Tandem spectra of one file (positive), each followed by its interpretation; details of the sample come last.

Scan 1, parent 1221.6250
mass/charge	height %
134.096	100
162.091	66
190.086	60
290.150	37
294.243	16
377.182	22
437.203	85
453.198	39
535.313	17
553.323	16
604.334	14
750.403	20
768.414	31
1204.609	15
By mass alone: 134.096 C9H12N+. No confident formula. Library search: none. RT 6.6 min.

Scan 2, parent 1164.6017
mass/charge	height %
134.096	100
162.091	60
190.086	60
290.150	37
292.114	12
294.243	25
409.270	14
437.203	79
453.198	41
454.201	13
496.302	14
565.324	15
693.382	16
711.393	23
By mass alone: 134.096 C9H12N+. No confident formula. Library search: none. RT 6.7 min.

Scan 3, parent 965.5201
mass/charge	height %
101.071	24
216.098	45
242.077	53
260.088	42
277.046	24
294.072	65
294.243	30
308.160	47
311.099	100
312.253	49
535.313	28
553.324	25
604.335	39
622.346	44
By mass alone: 101.071 C4H9N2O+. No confident formula. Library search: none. RT 6.7 min.

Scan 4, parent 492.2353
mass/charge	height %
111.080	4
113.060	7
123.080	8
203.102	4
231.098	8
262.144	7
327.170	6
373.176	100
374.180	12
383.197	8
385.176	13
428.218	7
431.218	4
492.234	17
C24H34N3O8+; most likely C24H33N3O8 as [M+H]+. No structure assigned. Class: Carboxylic acids and derivatives. Estimated probability 0.88. RT 6.7 min.
Peaks: 111.080 C7H11O+; 113.060 C6H9O2+; 123.080 C8H11O+; 203.102 C8H15N2O4+; 231.098 C9H15N2O5+; 262.144 C15H20NO3+; 327.170 C19H23N2O3+; 373.176 C20H25N2O5+; 383.197 C22H27N2O4+; 385.176 C21H25N2O5+; 428.218 C23H30N3O5+ (CH2O2 + H2O lost); 492.234 C24H34N3O8+ (precursor)

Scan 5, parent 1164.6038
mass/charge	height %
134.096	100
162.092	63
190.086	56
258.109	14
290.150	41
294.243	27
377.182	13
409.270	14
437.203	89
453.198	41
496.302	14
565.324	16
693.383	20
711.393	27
By mass alone: 134.096 C9H12N+. No confident formula. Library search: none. RT 6.7 min.

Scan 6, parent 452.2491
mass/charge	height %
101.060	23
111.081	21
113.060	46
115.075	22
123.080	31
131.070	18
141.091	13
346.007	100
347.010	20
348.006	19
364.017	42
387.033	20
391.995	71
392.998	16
By mass alone: 131.070 C6H11O3+, 123.080 C8H11O+, 115.075 C6H11O2+, 113.060 C6H9O2+, 111.081 C7H11O+, 101.060 C5H9O2+. No confident formula. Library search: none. RT 6.7 min.

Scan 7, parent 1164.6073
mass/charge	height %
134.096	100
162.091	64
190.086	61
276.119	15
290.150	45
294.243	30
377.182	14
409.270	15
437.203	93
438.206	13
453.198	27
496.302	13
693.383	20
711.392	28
By mass alone: 134.096 C9H12N+. No confident formula. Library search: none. RT 6.7 min.

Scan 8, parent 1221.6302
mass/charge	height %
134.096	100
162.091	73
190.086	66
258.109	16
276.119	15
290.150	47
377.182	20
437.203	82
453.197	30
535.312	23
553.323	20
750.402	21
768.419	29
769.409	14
By mass alone: 134.096 C9H12N+. No confident formula. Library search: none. RT 6.7 min.

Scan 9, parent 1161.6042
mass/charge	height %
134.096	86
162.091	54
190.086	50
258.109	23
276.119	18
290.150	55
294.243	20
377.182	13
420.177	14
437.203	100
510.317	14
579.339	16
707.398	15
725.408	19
By mass alone: 134.096 C9H12N+. No confident formula. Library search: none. RT 6.7 min.

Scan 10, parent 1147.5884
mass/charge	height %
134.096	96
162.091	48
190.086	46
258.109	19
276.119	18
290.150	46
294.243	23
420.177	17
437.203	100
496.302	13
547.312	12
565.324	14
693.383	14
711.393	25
By mass alone: 134.096 C9H12N+. No confident formula. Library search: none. RT 6.7 min.

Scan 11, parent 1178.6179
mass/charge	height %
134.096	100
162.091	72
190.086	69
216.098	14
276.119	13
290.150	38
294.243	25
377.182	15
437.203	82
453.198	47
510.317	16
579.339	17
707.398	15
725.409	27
By mass alone: 134.096 C9H12N+. No confident formula. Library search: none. RT 6.7 min.

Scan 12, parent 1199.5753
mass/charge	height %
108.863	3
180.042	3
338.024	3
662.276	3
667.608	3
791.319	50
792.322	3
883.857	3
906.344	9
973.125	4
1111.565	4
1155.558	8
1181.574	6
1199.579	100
C54H84N10NaO19+; most likely C54H84N10O19 as [M+Na]+. No structure assigned. Class: Peptidomimetics. This ion alone may not settle the call. Estimated probability 0.85. RT 6.8 min.
Peaks: 180.042 C10H7NNaO+; 1181.574 C54H82N10NaO18+ (H2O lost); 1199.579 C54H84N10NaO19+ (precursor)

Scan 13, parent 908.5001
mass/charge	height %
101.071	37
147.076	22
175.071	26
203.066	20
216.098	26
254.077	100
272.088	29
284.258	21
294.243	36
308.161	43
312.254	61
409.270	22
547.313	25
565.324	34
Best ion formula, uncertain: C42H81NNaO14P2+. This ion alone may not settle the call. Estimated probability 0.65. RT 6.8 min.
Peaks: 254.077 C6H18NNaO6P+; 284.258 C17H34NO2+; 294.243 C18H32NO2+; 312.254 C18H34NO3+; 547.313 C27H47O11+

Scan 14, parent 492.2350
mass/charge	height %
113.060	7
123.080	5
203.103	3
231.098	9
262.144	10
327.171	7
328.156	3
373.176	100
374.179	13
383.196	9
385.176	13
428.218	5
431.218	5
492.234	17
C24H34N3O8+; most likely C24H33N3O8 as [M+H]+. No structure assigned. Class: Carboxylic acids and derivatives. Estimated probability 0.88. RT 6.8 min.
Peaks: 113.060 C6H9O2+; 123.080 C8H11O+; 231.098 C9H15N2O5+; 262.144 C15H20NO3+; 327.171 C19H23N2O3+; 373.176 C20H25N2O5+; 383.196 C22H27N2O4+; 385.176 C21H25N2O5+; 428.218 C23H30N3O5+ (CH2O2 + H2O lost); 431.218 C23H31N2O6+ (CH3NO2 lost); 492.234 C24H34N3O8+ (precursor)

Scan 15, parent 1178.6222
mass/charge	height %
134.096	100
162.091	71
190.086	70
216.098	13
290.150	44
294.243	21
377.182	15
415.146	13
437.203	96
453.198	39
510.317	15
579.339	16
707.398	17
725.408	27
By mass alone: 134.096 C9H12N+. No confident formula. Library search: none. RT 6.8 min.

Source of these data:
Source: Streptomyces sp.
Instrument: Q Exactive
Material: culture extract
Extract: methanol
Method: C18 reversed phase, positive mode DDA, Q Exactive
Medium: ISP-2 agar
Time: 14 days
Project: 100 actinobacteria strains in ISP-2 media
